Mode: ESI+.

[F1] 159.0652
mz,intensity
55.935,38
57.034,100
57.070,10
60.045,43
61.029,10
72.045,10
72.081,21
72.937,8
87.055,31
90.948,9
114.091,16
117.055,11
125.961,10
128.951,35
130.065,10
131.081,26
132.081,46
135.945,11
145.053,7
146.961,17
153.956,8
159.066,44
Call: Ion formula probably C7H11O4+. This scan alone may not settle the call. Elutes at 2.3 min.

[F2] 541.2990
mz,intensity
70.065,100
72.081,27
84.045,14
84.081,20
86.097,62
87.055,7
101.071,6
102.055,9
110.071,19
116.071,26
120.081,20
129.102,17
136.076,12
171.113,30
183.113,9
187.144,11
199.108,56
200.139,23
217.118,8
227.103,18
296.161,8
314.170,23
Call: Ion C24H41N6O8+, likely [M+H]+ of C24H40N6O8; structure open. Elutes at 2.5 min.
Peaks: 296.161: C14H22N3O4+; 227.103: C10H15N2O4+; 217.118: C9H17N2O4+; 200.139: C9H18N3O2+; 199.108: C9H15N2O3+; 187.144: C9H19N2O2+; 183.113: C9H15N2O2+; 171.113: C8H15N2O2+; 136.076: C8H10NO+; 120.081: C8H10N+; 116.071: C5H10NO2+; 110.071: C5H8N3+; 102.055: C4H8NO2+; 101.071: C4H9N2O+; 87.055: C3H7N2O+; 86.097: C5H12N+; 84.081: C5H10N+; 84.045: C4H6NO+; 72.081: C4H10N+; 70.065: C4H8N+

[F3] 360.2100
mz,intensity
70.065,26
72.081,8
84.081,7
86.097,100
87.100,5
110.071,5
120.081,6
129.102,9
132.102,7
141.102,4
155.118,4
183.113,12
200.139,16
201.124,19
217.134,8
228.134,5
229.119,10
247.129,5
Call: By mass alone: 132.102 C6H14NO2+, 120.081 C8H10N+, 86.097 C5H12N+, 84.081 C5H10N+, 72.081 C4H10N+, 70.065 C4H8N+. Possible markers: 86.097 (leucine or isoleucine immonium), 70.065 (proline immonium). Formula: undetermined. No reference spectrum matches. Elutes at 2.6 min.

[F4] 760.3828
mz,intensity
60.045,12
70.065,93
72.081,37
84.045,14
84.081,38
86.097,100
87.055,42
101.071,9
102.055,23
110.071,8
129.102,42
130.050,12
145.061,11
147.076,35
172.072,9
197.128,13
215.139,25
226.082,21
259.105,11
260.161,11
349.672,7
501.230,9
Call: Ion formula probably C31H54N9O13+. Another ion of the same compound would help confirm this. Elutes at 2.3 min.
Peaks: 259.105: C10H11N8O+; 226.082: C9H12N3O4+; 215.139: C10H19N2O3+; 197.128: C10H17N2O2+; 172.072: C6H10N3O3+; 147.076: C5H11N2O3+; 145.061: C5H9N2O3+; 130.050: C5H8NO3+; 110.071: C5H8N3+; 102.055: C4H8NO2+; 101.071: C4H9N2O+; 87.055: C3H7N2O+; 86.097: C5H12N+; 84.081: C5H10N+; 84.045: C4H6NO+; 72.081: C4H10N+; 70.065: C4H8N+; 60.045: C2H6NO+

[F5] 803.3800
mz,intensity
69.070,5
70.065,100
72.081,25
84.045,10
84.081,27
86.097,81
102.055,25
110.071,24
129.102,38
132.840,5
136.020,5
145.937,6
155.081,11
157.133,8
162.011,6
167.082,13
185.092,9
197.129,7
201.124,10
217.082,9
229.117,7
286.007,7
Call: Ion formula probably C33H55N8O15+. Likely class: Polypeptides. This scan alone may not settle the call. Elutes at 2.6 min.
Peaks: 201.124: C9H17N2O3+; 197.129: C10H17N2O2+; 185.092: C8H13N2O3+; 167.082: C8H11N2O2+; 157.133: C8H17N2O+; 155.081: C7H11N2O2+; 110.071: C5H8N3+; 102.055: C4H8NO2+; 86.097: C5H12N+; 84.081: C5H10N+; 84.045: C4H6NO+; 72.081: C4H10N+; 70.065: C4H8N+; 69.070: C5H9+

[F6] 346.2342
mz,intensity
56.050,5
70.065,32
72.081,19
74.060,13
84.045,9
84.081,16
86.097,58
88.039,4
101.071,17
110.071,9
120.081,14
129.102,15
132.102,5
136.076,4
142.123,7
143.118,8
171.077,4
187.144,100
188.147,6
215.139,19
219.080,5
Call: Tentatively Thr-Leu-Ile, CCC(C)C(NC(=O)C(CC(C)C)NC(=O)C(N)C(C)O)C(=O)O or a related isomer (C16H31N3O5, [M+H]+). Elutes at 2.6 min.
Ranked candidates for C16H31N3O5 [M+H]+: Thr-Ile-Ile, CCC(C)C(NC(=O)C(NC(=O)C(N)C(C)O)C(C)CC)C(=O)O 0.18; Thr-Leu-Ile, CCC(C)C(NC(=O)C(CC(C)C)NC(=O)C(N)C(C)O)C(=O)O 0.05; Thr-Ile-Leu, CCC(C)C(NC(=O)C(N)C(C)O)C(=O)NC(CC(C)C)C(=O)O 0.04; other 0.73
Peaks: 215.139: C10H19N2O3+; 187.144: C9H19N2O2+; 171.077: C7H11N2O3+; 143.118: C7H15N2O+; 142.123: C8H16NO+; 136.076: C8H10NO+; 132.102: C6H14NO2+; 120.081: C8H10N+; 110.071: C5H8N3+; 101.071: C4H9N2O+; 88.039: C3H6NO2+; 86.097: C5H12N+; 84.081: C5H10N+; 84.045: C4H6NO+; 74.060: C3H8NO+; 72.081: C4H10N+; 70.065: C4H8N+; 56.050: C3H6N+

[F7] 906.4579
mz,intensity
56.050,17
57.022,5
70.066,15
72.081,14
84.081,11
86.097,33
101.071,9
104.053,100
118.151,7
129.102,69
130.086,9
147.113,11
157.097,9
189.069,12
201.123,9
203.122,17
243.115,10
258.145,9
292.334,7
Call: By mass alone: 157.097 C7H13N2O2+, 147.113 C6H15N2O2+, 101.071 C4H9N2O+, 86.097 C5H12N+, 84.081 C5H10N+, 72.081 C4H10N+, 70.066 C4H8N+, 56.050 C3H6N+. Possible markers: 86.097 (leucine or isoleucine immonium), 70.066 (proline immonium). Formula: undetermined. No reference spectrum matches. Elutes at 2.4 min.

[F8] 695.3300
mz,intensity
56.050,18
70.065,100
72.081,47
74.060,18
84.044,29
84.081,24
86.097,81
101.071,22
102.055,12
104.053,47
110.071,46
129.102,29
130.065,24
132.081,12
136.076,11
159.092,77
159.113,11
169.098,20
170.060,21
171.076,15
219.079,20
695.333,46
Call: By mass alone: 171.076 C7H11N2O3+, 159.113 C7H15N2O2+, 159.092 C10H11N2+, 136.076 C8H10NO+, 132.081 C9H10N+, 130.065 C9H8N+, 110.071 C5H8N3+, 102.055 C4H8NO2+, 101.071 C4H9N2O+, 86.097 C5H12N+, 84.081 C5H10N+, 84.044 C4H6NO+, 74.060 C3H8NO+, 72.081 C4H10N+, 70.065 C4H8N+, 56.050 C3H6N+. Possible markers: 159.092 (tryptophan immonium), 130.065 (indole methylene), 110.071 (histidine immonium). Formula: undetermined. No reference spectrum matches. Elutes at 2.4 min.

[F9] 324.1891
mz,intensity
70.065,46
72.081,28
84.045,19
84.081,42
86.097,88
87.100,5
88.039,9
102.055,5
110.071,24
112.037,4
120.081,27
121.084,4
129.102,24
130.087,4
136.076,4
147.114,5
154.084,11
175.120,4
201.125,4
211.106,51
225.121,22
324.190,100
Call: Ion C14H27N3NaO4+, likely [M+Na]+ of C14H27N3O4; structure open. Elutes at 2.3 min.
Peaks: 324.190: precursor; 225.121: C9H18N2NaO3+; 211.106: C8H16N2NaO3+; 201.125: C12H18NaO+; 175.120: C9H16N2Na+; 154.084: C6H13NNaO2+; 136.076: C8H10NO+; 130.087: C6H12NO2+; 120.081: C8H10N+; 112.037: C3H7NNaO2+; 110.071: C5H8N3+; 102.055: C4H8NO2+; 88.039: C3H6NO2+; 86.097: C5H12N+; 84.081: C5H10N+; 84.045: C4H6NO+; 72.081: C4H10N+; 70.065: C4H8N+

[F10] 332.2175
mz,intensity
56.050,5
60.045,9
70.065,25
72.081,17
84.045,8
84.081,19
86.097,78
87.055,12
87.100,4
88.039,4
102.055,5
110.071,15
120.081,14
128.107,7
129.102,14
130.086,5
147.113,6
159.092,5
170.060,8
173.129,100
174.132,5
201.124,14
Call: Ion C15H30N3O5+, likely [M+H]+ of C15H29N3O5; structure open. Elutes at 2.6 min.
Ranked candidates for C15H29N3O5 [M+H]+: Thr-Val-Ile, CCC(C)C(NC(=O)C(NC(=O)C(N)C(C)O)C(C)C)C(=O)O 0.30; Thr-Val-Leu, CC(C)CC(NC(=O)C(NC(=O)C(N)C(C)O)C(C)C)C(=O)O 0.11; other 0.59
Peaks: 201.124: C9H17N2O3+; 173.129: C8H17N2O2+; 170.060: C11H8NO+; 159.092: C10H11N2+; 147.113: C6H15N2O2+; 130.086: C6H12NO2+; 128.107: C7H14NO+; 120.081: C8H10N+; 110.071: C5H8N3+; 102.055: C4H8NO2+; 88.039: C3H6NO2+; 87.055: C3H7N2O+; 86.097: C5H12N+; 84.081: C5H10N+; 84.045: C4H6NO+; 72.081: C4H10N+; 70.065: C4H8N+; 60.045: C2H6NO+; 56.050: C3H6N+

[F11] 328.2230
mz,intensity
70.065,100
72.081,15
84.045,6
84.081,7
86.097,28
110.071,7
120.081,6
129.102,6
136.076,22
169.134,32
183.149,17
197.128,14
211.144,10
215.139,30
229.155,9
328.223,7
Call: Tentatively CCC(C)C(NC(=O)C1CCCN1C(=O)C(N)C(C)C)C(=O)O or a related isomer (C16H29N3O4, [M+H]+). Elutes at 2.3 min.
Ranked candidates for C16H29N3O4 [M+H]+: Ile-Pro-Val, CCC(C)C(N)C(=O)N1CCCC1C(=O)NC(C(=O)O)C(C)C 0.28; Leu-Pro-Val, CC(C)CC(N)C(=O)N1CCCC1C(=O)NC(C(=O)O)C(C)C 0.10; CCC(C)C(NC(=O)C1CCCN1C(=O)C(N)C(C)C)C(=O)O 0.03; other 0.59
Peaks: 328.223: precursor; 229.155: C11H21N2O3+; 215.139: C10H19N2O3+; 211.144: C11H19N2O2+; 197.128: C10H17N2O2+; 183.149: C10H19N2O+; 169.134: C9H17N2O+; 136.076: C8H10NO+; 120.081: C8H10N+; 110.071: C5H8N3+; 86.097: C5H12N+; 84.081: C5H10N+; 84.045: C4H6NO+; 72.081: C4H10N+; 70.065: C4H8N+

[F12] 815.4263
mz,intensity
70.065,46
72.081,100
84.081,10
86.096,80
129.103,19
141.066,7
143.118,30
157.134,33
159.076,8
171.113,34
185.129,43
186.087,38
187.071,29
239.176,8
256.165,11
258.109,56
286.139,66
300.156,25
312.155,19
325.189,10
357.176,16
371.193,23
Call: By mass alone: 171.113 C8H15N2O2+, 159.076 C6H11N2O3+, 157.134 C8H17N2O+, 143.118 C7H15N2O+, 141.066 C6H9N2O2+, 86.096 C5H12N+, 84.081 C5H10N+, 72.081 C4H10N+, 70.065 C4H8N+. Possible markers: 86.096 (leucine or isoleucine immonium), 70.065 (proline immonium). Formula: undetermined. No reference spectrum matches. Elutes at 2.4 min.

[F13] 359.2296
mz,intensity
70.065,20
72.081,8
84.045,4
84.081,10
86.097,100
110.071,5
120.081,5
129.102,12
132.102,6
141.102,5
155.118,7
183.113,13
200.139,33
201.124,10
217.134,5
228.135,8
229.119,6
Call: Tentatively Asn-Leu-Ile, CCC(C)C(NC(=O)C(CC(C)C)NC(=O)C(N)CC(N)=O)C(=O)O or a related isomer (C16H30N4O5, [M+H]+). Likely class: Polypeptides. Elutes at 2.6 min.
Peaks: 229.119: C10H17N2O4+; 228.135: C10H18N3O3+; 217.134: C13H17N2O+; 201.124: C9H17N2O3+; 200.139: C9H18N3O2+; 183.113: C9H15N2O2+; 155.118: C8H15N2O+; 141.102: C7H13N2O+; 132.102: C6H14NO2+; 120.081: C8H10N+; 110.071: C5H8N3+; 86.097: C5H12N+; 84.081: C5H10N+; 84.045: C4H6NO+; 72.081: C4H10N+; 70.065: C4H8N+

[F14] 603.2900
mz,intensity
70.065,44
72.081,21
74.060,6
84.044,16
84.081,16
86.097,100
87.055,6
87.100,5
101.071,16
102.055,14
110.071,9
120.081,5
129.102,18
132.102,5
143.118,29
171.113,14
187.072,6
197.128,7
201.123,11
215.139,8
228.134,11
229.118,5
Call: By mass alone: 171.113 C8H15N2O2+, 143.118 C7H15N2O+, 132.102 C6H14NO2+, 120.081 C8H10N+, 110.071 C5H8N3+, 102.055 C4H8NO2+, 101.071 C4H9N2O+, 87.055 C3H7N2O+, 86.097 C5H12N+, 84.081 C5H10N+, 84.044 C4H6NO+, 74.060 C3H8NO+, 72.081 C4H10N+, 70.065 C4H8N+. Possible markers: 86.097 (leucine or isoleucine immonium), 84.081 (lysine or pipecolate immonium), 84.044 (glutamate or glutamine fragment). Formula: undetermined. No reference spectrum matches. Elutes at 2.6 min.

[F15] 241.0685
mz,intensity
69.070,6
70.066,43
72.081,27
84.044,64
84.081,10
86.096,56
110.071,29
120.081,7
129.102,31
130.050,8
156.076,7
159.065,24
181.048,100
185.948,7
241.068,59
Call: Precursor loses C2H4O2 to 181.048. By mass alone: 159.065 C7H11O4+, 130.050 C5H8NO3+, 120.081 C8H10N+, 110.071 C5H8N3+, 84.044 C4H6NO+, 70.066 C4H8N+, 69.070 C5H9+. Possible markers: 110.071 (histidine immonium), 84.044 (glutamate or glutamine fragment), 70.066 (proline immonium). Formula: undetermined. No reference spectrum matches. Elutes at 2.3 min.

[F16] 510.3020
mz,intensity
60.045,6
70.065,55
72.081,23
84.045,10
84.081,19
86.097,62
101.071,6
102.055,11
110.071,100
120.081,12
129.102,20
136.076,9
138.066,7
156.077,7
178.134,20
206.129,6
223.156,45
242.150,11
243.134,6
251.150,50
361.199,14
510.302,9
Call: Ion formula probably C23H40N7O6+. This scan alone may not settle the call. Elutes at 2.5 min.
Peaks: 510.302: precursor; 361.199: C17H25N6O3+; 251.150: C12H19N4O2+; 243.134: C11H19N2O4+; 242.150: C11H20N3O3+; 223.156: C11H19N4O+; 206.129: C11H16N3O+; 178.134: C10H16N3+; 156.077: C6H10N3O2+; 138.066: C6H8N3O+; 136.076: C8H10NO+; 120.081: C8H10N+; 110.071: C5H8N3+; 102.055: C4H8NO2+; 101.071: C4H9N2O+; 86.097: C5H12N+; 84.081: C5H10N+; 84.045: C4H6NO+; 72.081: C4H10N+; 70.065: C4H8N+; 60.045: C2H6NO+

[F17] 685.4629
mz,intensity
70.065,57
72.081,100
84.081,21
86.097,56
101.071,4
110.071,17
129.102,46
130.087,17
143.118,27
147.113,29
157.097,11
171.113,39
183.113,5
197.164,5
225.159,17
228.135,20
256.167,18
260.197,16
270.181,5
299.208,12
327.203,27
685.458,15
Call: Ion C32H61N8O8+, likely [M+H]+ of C32H60N8O8; structure open. Elutes at 2.4 min.
Peaks: 685.458: precursor; 299.208: C14H27N4O3+; 270.181: C13H24N3O3+; 260.197: C12H26N3O3+; 228.135: C10H18N3O3+; 225.159: C12H21N2O2+; 197.164: C11H21N2O+; 183.113: C9H15N2O2+; 171.113: C8H15N2O2+; 157.097: C7H13N2O2+; 147.113: C6H15N2O2+; 143.118: C7H15N2O+; 130.087: C6H12NO2+; 110.071: C5H8N3+; 101.071: C4H9N2O+; 86.097: C5H12N+; 84.081: C5H10N+; 72.081: C4H10N+; 70.065: C4H8N+

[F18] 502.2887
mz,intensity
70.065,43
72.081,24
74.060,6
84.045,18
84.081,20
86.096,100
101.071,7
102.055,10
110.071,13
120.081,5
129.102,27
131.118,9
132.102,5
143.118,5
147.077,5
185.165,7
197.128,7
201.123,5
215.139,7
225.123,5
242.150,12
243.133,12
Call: Ion formula probably C22H40N5O8+. Elutes at 2.4 min.
Peaks: 242.150: C11H20N3O3+; 225.123: C11H17N2O3+; 215.139: C10H19N2O3+; 201.123: C9H17N2O3+; 197.128: C10H17N2O2+; 185.165: C10H21N2O+; 147.077: C5H11N2O3+; 143.118: C7H15N2O+; 132.102: C6H14NO2+; 131.118: C6H15N2O+; 120.081: C8H10N+; 110.071: C5H8N3+; 102.055: C4H8NO2+; 101.071: C4H9N2O+; 86.096: C5H12N+; 84.081: C5H10N+; 84.045: C4H6NO+; 74.060: C3H8NO+; 72.081: C4H10N+; 70.065: C4H8N+

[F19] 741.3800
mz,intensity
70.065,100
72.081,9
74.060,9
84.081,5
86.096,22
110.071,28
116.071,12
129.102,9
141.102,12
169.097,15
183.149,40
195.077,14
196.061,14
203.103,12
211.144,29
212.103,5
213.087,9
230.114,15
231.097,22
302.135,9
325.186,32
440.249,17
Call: Ion C32H53N8O12+, likely [M+H]+ of C32H52N8O12; structure open. Elutes at 2.4 min.
Ranked candidates for C32H52N8O12 [M+H]+: CC(C)CC(NC(=O)C1CCCN1C(=O)C(C)NC(=O)C(CCC(=O)O)NC(=O)C(N)C(C)O)C(=O)NC(CC(N)=O)C(=O)N1CCCC1C(=O)O (in silico) 0.12; other 0.88
Peaks: 325.186: C14H29O8+; 302.135: C12H20N3O6+; 231.097: C9H15N2O5+; 230.114: C9H16N3O4+; 213.087: C9H13N2O4+; 212.103: C9H14N3O3+; 211.144: C11H19N2O2+; 195.077: C9H11N2O3+; 183.149: C10H19N2O+; 169.097: C8H13N2O2+; 141.102: C7H13N2O+; 116.071: C5H10NO2+; 110.071: C5H8N3+; 86.096: C5H12N+; 84.081: C5H10N+; 74.060: C3H8NO+; 72.081: C4H10N+; 70.065: C4H8N+

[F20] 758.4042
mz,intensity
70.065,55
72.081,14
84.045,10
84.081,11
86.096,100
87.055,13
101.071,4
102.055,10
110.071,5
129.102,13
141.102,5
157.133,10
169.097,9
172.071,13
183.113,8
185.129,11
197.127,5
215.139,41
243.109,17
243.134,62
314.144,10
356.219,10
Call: Ion C32H56N9O12+, likely [M+H]+ of C32H55N9O12; structure open. Elutes at 2.6 min.
Peaks: 314.144: C11H24NO9+; 243.134: C11H19N2O4+; 243.109: C9H15N4O4+; 215.139: C10H19N2O3+; 185.129: C9H17N2O2+; 183.113: C9H15N2O2+; 172.071: C6H10N3O3+; 169.097: C8H13N2O2+; 157.133: C8H17N2O+; 141.102: C7H13N2O+; 110.071: C5H8N3+; 102.055: C4H8NO2+; 101.071: C4H9N2O+; 87.055: C3H7N2O+; 86.096: C5H12N+; 84.081: C5H10N+; 84.045: C4H6NO+; 72.081: C4H10N+; 70.065: C4H8N+

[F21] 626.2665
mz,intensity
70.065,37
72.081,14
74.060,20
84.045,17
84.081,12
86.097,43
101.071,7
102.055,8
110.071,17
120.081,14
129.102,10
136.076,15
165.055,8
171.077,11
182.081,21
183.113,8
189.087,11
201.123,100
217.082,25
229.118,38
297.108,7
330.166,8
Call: Tentatively CC(C)CC(NC(=O)C(N)CC(=O)O)C(=O)NC(C(=O)NC(CC(=O)O)C(=O)NC(Cc1ccc(O)cc1)C(=O)O)C(C)O or a related isomer (C27H39N5O12, [M+H]+). Elutes at 2.5 min.
Ranked candidates for C27H39N5O12 [M+H]+: CC(C)CC(NC(=O)C(N)CC(=O)O)C(=O)NC(C(=O)NC(CC(=O)O)C(=O)NC(Cc1ccc(O)cc1)C(=O)O)C(C)O 0.52; other 0.48
Peaks: 330.166: C14H24N3O6+; 297.108: C13H17N2O6+; 229.118: C10H17N2O4+; 217.082: C8H13N2O5+; 201.123: C9H17N2O3+; 189.087: C7H13N2O4+; 183.113: C9H15N2O2+; 182.081: C9H12NO3+; 171.077: C7H11N2O3+; 165.055: C9H9O3+; 136.076: C8H10NO+; 120.081: C8H10N+; 110.071: C5H8N3+; 102.055: C4H8NO2+; 101.071: C4H9N2O+; 86.097: C5H12N+; 84.081: C5H10N+; 84.045: C4H6NO+; 74.060: C3H8NO+; 72.081: C4H10N+; 70.065: C4H8N+

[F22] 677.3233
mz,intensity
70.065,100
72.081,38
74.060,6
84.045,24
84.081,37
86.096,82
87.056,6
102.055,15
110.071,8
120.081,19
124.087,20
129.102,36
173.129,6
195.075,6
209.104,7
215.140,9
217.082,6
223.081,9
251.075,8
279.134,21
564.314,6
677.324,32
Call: By mass alone: 173.129 C8H17N2O2+, 124.087 C6H10N3+, 120.081 C8H10N+, 110.071 C5H8N3+, 102.055 C4H8NO2+, 87.056 C3H7N2O+, 86.096 C5H12N+, 84.081 C5H10N+, 84.045 C4H6NO+, 74.060 C3H8NO+, 72.081 C4H10N+, 70.065 C4H8N+. Possible markers: 120.081 (phenylalanine immonium), 86.096 (leucine or isoleucine immonium), 84.081 (lysine or pipecolate immonium). Formula candidates: C29H49N4O14+ 0.21. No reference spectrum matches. Elutes at 2.5 min.

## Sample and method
Organism: Mus musculus
Acquired on: Q Exactive
Material: jejunum
Method: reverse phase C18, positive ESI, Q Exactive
Extract: methanol-water (1:1)
Data set: ABX 3D Mouse Plates 1-16
